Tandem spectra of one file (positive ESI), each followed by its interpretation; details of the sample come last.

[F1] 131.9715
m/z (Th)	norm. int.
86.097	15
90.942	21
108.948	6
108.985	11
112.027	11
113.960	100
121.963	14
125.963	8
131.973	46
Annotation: Reads as inorganic or metal-containing ion. Eluted at 892 s.

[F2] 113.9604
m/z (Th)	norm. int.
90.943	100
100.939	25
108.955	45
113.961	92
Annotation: Reads as inorganic or metal-containing ion. Eluted at 894 s.

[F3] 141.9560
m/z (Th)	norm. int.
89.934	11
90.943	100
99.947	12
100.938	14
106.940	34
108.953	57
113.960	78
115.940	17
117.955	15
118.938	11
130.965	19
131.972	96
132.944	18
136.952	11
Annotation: Reads as inorganic or metal-containing ion. Eluted at 896 s.

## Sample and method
Sample origin: Citrus sinensis
Mass spectrometer: maXis 4G
Study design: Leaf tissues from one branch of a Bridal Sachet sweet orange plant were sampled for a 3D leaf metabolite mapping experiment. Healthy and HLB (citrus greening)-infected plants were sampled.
Extract: ethanol (100%)
Material: leaf
Dataset: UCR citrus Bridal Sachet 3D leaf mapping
